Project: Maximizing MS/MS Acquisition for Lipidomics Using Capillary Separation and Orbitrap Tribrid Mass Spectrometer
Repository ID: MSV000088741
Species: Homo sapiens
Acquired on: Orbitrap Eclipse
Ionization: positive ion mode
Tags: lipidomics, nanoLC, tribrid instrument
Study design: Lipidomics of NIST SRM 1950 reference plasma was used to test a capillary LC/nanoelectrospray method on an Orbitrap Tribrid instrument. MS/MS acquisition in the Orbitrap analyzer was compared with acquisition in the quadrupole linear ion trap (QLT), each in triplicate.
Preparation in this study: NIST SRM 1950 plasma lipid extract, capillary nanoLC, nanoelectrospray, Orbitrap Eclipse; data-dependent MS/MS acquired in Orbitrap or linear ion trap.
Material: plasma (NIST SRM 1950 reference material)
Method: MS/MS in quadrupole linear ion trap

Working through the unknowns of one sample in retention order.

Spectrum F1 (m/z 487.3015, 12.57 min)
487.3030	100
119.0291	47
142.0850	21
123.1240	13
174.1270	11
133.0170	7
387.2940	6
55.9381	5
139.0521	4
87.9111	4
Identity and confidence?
Not annotated.

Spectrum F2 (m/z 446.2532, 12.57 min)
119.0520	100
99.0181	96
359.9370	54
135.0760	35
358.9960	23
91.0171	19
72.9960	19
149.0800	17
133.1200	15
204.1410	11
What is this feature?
Composition C25H36NO6+; not identified further. A better scan would help confirm this. Some main peaks are unassigned, so the spectrum may be mixed.

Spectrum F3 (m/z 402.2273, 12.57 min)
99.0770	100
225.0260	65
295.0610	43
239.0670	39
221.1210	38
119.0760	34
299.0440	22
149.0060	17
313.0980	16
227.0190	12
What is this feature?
Reads as siloxane background ion. A better scan would help confirm this. Confidence 0.93.

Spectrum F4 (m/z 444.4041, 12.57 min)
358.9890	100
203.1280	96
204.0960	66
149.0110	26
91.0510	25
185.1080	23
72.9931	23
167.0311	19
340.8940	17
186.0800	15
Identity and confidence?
Composition C26H54NO4+; not identified further. A better scan would help confirm this. Some main peaks are unassigned, so the spectrum may be mixed.

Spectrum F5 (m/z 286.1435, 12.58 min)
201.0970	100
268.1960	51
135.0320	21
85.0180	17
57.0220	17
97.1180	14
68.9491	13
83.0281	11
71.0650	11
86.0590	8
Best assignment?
Ion formula probably C17H20NO3+. Some main peaks are unassigned, so the spectrum may be mixed.

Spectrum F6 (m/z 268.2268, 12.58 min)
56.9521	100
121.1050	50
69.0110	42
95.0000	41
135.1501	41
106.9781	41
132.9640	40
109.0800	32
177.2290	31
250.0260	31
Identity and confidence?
Ion formula probably C16H30NO2+. Some main peaks are unassigned, so the spectrum may be mixed.

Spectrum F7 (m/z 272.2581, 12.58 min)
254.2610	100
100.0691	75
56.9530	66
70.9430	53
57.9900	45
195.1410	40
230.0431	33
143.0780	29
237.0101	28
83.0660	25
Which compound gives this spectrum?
Ion formula probably C16H34NO2+. Some main peaks are unassigned, so the spectrum may be mixed.

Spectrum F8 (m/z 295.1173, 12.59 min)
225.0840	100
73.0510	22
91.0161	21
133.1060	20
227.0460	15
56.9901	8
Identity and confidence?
Reads as siloxane background ion. A better scan would help confirm this. Confidence 0.93.
